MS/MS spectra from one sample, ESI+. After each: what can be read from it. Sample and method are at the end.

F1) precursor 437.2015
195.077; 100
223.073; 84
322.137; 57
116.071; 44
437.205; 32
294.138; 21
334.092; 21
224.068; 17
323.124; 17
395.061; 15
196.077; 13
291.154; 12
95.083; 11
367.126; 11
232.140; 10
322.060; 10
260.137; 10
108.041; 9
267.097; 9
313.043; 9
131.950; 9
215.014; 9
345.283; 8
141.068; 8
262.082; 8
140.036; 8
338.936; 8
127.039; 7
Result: By mass alone: 127.039 C6H7O3+. Retention 2.0 min.

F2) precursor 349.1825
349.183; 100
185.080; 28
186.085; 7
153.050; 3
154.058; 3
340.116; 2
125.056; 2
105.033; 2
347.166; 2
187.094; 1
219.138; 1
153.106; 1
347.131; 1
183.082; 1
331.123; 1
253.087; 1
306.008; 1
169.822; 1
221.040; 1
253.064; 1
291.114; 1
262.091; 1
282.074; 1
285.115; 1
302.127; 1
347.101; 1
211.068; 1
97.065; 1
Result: Tentatively heptaethylene glycol, OCCOCCOCCOCCOCCOCCOCCO (C14H30O8, [M+Na]+). Another ion of the same compound would help confirm this. Retention 2.1 min.

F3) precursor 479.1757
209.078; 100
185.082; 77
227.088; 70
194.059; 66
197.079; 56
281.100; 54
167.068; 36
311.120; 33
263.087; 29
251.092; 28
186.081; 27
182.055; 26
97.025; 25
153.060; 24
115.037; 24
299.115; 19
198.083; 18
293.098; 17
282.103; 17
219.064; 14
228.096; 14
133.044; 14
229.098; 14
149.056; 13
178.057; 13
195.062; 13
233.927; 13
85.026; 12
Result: Ion formula C20H31O13+; adduct and structure open. A better scan would help confirm this. Some main peaks are unassigned, so the spectrum may be mixed. Retention 2.1 min.

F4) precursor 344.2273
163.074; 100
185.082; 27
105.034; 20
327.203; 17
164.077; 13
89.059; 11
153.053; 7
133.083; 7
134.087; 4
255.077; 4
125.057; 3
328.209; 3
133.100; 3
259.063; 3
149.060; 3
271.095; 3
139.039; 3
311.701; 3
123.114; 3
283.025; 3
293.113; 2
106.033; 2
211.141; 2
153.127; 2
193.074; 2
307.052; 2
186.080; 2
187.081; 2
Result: Ion formula probably C14H34NO8+. A better scan would help confirm this. Some main peaks are unassigned, so the spectrum may be mixed. Retention 2.1 min.

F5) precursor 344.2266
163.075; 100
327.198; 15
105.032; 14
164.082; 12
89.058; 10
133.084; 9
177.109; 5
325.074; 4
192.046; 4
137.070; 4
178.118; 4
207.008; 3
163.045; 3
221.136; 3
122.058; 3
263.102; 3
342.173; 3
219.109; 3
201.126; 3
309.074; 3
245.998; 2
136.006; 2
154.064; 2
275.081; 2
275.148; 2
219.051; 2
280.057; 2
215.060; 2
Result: Tentatively heptaethylene glycol, OCCOCCOCCOCCOCCOCCOCCO (C14H30O8, [M+NH4]+). A better scan would help confirm this. Retention 2.1 min.
Candidates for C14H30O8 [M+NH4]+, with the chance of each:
heptaethylene glycol, OCCOCCOCCOCCOCCOCCOCCO (52%)
something else (48%)

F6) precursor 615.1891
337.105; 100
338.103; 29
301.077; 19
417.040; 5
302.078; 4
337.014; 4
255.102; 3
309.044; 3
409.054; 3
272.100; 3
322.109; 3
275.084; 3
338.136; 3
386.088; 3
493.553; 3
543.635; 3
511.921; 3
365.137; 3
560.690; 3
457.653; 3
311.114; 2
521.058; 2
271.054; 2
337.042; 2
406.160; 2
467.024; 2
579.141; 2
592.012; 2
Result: Unknown. Retention 2.2 min.

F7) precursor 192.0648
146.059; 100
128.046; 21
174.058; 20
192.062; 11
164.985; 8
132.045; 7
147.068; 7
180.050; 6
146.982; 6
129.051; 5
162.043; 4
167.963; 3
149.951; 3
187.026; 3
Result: Ion formula C10H10NO3+; adduct and structure open. A better scan would help confirm this. Retention 2.2 min.

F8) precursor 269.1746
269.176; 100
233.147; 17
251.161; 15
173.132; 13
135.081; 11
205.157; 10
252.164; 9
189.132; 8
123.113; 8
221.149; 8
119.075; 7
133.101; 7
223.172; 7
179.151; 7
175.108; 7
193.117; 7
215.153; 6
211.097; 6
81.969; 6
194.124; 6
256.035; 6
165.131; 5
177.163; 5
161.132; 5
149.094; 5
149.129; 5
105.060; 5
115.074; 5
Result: Ion formula C15H25O4+; adduct and structure open. Retention 2.2 min.

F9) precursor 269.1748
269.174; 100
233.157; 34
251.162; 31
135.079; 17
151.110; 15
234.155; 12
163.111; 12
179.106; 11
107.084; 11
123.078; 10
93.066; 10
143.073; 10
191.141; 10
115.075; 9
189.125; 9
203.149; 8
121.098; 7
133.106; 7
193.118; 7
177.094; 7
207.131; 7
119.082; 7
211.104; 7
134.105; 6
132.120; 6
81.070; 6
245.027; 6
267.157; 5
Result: Ion formula probably C15H25O4+. Retention 2.2 min.

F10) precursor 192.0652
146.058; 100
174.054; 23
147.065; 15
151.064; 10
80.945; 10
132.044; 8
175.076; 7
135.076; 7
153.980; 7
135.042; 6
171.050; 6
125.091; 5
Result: Ion formula C10H10NO3+; adduct and structure open. A better scan would help confirm this. Retention 2.2 min.

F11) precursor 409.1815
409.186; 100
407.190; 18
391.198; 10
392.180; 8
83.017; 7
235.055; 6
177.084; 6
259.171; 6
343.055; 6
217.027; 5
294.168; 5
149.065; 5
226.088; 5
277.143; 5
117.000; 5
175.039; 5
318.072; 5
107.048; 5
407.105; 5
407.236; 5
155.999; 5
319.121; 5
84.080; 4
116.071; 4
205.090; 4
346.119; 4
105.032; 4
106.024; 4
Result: By mass alone: 116.071 C5H10NO2+, 84.080 C5H10N+. Commonly read as 84.080 (lysine or pipecolate immonium), though other structures fit. Retention 2.2 min.

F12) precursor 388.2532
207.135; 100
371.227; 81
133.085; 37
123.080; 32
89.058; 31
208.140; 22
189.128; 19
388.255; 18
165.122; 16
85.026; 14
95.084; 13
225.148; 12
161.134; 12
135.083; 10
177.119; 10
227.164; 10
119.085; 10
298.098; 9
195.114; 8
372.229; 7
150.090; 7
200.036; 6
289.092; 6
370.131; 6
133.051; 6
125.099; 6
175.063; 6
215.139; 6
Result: Ion formula probably C16H38NO9+. A better scan would help confirm this. Retention 2.3 min.

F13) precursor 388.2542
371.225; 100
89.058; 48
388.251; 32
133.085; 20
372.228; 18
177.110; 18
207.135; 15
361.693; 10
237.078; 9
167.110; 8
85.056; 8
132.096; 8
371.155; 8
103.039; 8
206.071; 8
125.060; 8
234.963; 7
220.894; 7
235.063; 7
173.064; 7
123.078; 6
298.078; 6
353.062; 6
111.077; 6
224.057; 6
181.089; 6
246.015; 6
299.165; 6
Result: Ion formula probably C16H38NO9+. A better scan would help confirm this. Retention 2.3 min.

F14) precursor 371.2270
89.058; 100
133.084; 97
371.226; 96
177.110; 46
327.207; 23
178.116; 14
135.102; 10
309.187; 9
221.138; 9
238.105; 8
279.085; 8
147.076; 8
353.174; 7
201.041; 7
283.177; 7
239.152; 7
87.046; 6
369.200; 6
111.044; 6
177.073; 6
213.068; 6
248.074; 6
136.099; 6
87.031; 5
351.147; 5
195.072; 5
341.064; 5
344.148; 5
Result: Ion formula C16H35O9+; adduct and structure open. A better scan would help confirm this. Retention 2.3 min.

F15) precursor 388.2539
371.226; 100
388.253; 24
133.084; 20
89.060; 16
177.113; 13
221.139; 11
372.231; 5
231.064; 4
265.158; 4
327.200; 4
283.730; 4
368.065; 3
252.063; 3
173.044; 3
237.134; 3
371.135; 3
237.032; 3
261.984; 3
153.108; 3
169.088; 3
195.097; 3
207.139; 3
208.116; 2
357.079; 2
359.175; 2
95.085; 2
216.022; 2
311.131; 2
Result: [M+NH4]+ of C16H34O9, probably Octaethylene glycol, OCCOCCOCCOCCOCCOCCOCCOCCO. A better scan would help confirm this. Retention 2.3 min.
Candidates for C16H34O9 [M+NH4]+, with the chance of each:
Octaethylene glycol, OCCOCCOCCOCCOCCOCCOCCOCCO (78%)
something else (22%)

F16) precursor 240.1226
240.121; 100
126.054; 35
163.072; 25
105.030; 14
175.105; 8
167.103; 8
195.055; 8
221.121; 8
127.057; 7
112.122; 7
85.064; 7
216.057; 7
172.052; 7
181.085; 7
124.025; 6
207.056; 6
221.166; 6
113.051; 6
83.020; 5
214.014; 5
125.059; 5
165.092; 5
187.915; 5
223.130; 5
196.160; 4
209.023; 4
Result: Ion formula probably C12H18NO4+. A better scan would help confirm this. Retention 2.3 min.

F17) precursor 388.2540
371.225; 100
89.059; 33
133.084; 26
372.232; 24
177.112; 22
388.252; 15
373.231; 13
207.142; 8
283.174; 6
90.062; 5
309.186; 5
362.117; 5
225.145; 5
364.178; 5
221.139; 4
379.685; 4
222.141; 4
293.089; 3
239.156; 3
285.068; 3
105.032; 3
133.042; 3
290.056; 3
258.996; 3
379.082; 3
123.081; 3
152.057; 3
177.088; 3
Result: Ion formula probably C16H38NO9+. A better scan would help confirm this. Retention 2.3 min.

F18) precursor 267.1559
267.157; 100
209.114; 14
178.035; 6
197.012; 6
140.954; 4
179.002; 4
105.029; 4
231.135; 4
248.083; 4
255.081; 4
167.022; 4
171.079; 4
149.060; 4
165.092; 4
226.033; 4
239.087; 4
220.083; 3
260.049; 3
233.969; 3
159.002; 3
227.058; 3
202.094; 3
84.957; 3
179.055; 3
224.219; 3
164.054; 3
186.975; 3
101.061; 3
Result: Ion formula probably C13H24NaO4+. A better scan would help confirm this. Retention 2.4 min.

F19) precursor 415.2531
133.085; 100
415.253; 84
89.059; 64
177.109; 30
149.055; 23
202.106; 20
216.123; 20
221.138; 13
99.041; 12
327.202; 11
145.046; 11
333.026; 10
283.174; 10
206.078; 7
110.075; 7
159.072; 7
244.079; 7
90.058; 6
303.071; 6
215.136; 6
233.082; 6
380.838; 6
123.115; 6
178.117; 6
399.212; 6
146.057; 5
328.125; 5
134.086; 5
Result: Ion formula C18H39O10+; adduct and structure open. Retention 2.4 min.

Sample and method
Species: Homo sapiens
Mass spectrometer: maXis
Study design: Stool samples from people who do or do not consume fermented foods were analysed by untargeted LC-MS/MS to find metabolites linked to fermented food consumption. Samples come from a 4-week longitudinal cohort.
Material: feces
Data set: Danone fermentation study
Tags: fecal, fermentation, fermented foods
